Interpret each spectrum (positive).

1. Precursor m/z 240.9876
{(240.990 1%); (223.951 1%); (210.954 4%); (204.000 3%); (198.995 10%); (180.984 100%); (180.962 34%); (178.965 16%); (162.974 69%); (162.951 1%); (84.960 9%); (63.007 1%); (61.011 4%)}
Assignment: Likely inorganic or metal-containing ion. Retention time: 42 s.

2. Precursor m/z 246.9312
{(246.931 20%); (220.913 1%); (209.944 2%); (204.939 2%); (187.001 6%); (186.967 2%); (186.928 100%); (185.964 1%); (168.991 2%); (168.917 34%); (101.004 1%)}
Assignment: Likely inorganic or metal-containing ion. Retention time: 42 s.

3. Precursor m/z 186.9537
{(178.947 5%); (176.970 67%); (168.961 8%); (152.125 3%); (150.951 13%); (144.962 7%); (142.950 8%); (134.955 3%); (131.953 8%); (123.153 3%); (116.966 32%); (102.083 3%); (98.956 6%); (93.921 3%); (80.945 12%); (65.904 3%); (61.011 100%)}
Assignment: Likely inorganic or metal-containing ion. Retention time: 45 s.

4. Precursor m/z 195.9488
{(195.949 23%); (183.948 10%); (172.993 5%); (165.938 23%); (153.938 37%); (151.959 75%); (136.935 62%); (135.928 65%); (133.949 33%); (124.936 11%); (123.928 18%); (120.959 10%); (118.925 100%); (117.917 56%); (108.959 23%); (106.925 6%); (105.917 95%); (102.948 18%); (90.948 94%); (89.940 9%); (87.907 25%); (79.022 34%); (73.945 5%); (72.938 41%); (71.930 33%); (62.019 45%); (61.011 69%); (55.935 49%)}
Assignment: Likely inorganic or metal-containing ion. Retention time: 46 s.

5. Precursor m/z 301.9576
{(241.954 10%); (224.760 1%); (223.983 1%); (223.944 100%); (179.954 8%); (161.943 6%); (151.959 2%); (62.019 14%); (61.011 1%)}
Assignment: Likely inorganic or metal-containing ion. Retention time: 46 s.

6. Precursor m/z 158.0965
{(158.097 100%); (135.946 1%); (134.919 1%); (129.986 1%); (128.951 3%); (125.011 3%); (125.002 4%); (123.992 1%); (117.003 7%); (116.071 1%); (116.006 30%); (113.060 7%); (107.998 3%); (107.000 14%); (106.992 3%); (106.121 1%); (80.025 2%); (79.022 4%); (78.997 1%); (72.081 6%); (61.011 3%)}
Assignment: Tentative composition C11H12N+. May be an in-source fragment. Retention time: 46 s.

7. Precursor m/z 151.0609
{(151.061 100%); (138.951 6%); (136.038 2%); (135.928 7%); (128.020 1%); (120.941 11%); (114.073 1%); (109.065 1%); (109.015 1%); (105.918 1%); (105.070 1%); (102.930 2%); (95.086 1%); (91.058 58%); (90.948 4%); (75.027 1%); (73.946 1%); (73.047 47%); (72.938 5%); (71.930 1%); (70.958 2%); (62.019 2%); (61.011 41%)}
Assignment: Tentative composition C6H15S2+. Retention time: 47 s.
Candidates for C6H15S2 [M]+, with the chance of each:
- CCC[S+](C)CCS (in silico) 0.17
- not listed 0.83
Peak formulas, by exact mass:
- 61.011: C2H5S+
- 91.058: C4H11S+
- 151.061: C6H15S2+ (precursor)

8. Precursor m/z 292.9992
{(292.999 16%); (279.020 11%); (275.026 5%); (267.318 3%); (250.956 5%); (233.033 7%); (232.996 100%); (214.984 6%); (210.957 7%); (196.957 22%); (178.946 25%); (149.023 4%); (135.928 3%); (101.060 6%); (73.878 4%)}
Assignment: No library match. Ranked ion formulas (unconfirmed): C8H10N2O6PS+ 0.11. Retention time: 48 s.

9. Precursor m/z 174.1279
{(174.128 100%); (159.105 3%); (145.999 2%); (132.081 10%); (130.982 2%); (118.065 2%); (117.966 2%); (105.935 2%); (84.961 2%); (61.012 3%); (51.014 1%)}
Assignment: Tentatively 2,2,4-Trimethyl-1,2-dihydroquinoline, CC1=CC(C)(C)Nc2ccccc21 (C12H15N, [M+H]+). Retention time: 48 s.
Candidates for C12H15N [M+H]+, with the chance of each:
- 2,2,4-Trimethyl-1,2-dihydroquinoline, CC1=CC(C)(C)Nc2ccccc21 0.52
- not listed 0.48
Peak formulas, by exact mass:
- 118.065: C8H8N+
- 132.081: C9H10N+
- 159.105: C11H13N+•
- 174.128: C12H16N+ (precursor)

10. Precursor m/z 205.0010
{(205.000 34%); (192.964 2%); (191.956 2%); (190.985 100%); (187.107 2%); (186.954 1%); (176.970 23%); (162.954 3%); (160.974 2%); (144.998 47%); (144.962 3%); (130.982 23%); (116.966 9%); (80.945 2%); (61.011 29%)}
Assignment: Likely inorganic or metal-containing ion. This scan alone may not settle the call. Retention time: 48 s.

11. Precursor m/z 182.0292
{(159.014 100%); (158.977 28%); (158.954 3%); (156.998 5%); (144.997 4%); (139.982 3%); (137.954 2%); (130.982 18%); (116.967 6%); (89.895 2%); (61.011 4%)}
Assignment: Likely inorganic or metal-containing ion. This scan alone may not settle the call. Retention time: 49 s.

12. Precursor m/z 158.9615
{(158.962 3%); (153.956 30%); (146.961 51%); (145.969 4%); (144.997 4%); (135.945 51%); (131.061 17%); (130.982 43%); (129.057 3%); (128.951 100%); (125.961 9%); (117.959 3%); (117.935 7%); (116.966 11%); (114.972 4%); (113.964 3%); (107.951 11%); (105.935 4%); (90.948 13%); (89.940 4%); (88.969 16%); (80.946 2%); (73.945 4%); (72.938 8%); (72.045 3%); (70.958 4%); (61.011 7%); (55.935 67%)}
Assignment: Likely inorganic or metal-containing ion. Retention time: 49 s.

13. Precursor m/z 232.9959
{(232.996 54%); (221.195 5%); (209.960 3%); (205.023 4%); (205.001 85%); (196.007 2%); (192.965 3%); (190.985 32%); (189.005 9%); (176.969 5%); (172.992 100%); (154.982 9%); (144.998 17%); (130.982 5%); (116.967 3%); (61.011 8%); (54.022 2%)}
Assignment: Likely inorganic or metal-containing ion. This scan alone may not settle the call. Retention time: 50 s.

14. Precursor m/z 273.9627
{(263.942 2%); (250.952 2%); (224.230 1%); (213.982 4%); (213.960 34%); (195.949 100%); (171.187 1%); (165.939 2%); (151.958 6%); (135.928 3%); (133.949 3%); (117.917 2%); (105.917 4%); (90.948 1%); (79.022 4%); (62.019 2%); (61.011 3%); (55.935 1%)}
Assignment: Likely inorganic or metal-containing ion. Retention time: 50 s.

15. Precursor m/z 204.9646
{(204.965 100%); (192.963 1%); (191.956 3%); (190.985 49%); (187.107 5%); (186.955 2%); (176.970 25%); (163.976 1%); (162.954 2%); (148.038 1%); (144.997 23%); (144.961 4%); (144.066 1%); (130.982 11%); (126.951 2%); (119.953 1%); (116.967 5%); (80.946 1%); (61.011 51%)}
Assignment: Likely inorganic or metal-containing ion. Retention time: 52 s.

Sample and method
MS platform: Q Exactive HF
Preparation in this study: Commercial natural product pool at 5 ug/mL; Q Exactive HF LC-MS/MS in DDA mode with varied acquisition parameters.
Sample: material: commercial natural products pool; method: DDA, NCE 20; dose: 5 ug/mL
Title: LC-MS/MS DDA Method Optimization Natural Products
Keywords: Natural compounds, Parameters, DDA
